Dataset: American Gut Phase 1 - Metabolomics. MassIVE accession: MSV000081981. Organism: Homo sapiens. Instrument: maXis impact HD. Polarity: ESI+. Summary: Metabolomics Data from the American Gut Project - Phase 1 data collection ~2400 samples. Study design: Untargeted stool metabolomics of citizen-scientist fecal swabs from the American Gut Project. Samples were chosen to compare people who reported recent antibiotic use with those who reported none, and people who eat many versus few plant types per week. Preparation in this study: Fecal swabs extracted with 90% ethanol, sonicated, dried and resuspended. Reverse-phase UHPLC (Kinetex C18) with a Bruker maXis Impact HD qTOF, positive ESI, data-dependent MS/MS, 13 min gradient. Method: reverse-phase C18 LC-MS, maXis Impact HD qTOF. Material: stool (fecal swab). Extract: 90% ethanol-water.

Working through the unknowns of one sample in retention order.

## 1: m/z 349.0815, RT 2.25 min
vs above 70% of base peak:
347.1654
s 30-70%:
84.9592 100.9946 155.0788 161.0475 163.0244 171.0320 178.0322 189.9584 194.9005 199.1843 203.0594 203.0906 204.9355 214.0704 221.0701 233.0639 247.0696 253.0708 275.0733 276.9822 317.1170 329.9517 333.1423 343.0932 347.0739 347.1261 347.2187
Probably not a sample metabolite as such: calcium adduct ion, CaC12H21O9+. This scan alone may not settle the call. (p = 0.61)

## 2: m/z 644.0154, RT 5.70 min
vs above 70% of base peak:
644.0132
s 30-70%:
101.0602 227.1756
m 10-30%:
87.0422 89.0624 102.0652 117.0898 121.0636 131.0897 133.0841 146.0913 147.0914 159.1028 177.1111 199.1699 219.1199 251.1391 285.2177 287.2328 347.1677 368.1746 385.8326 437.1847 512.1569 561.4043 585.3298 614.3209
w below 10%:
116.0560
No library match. Formula: undetermined. Fragments with one fitting formula: 147.0914 C9H11N2+, 146.0913 C5H12N3O2+, 102.0652 C3H8N3O+, 101.0602 C5H9O2+.

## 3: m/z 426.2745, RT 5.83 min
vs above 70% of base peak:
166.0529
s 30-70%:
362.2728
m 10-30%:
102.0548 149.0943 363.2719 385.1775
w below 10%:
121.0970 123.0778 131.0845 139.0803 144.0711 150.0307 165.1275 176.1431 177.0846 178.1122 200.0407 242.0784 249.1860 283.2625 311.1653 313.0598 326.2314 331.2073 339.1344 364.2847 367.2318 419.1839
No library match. Formula: undetermined. Fragments with one fitting formula: 165.1275 C11H17O+, 131.0845 C10H11+, 121.0970 C4H13N2O2+, 102.0548 C4H8NO2+.

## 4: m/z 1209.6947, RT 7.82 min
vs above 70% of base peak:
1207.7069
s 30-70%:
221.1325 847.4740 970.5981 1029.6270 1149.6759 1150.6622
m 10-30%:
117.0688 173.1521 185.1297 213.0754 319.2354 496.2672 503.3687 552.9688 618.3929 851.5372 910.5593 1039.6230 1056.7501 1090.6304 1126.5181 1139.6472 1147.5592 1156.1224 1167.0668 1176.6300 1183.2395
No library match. Formula: undetermined. Precursor loses C2H4O2 to 1149.6759, C6H12O6 to 1029.6270. Fragments with one fitting formula: 117.0688 C9H9+.
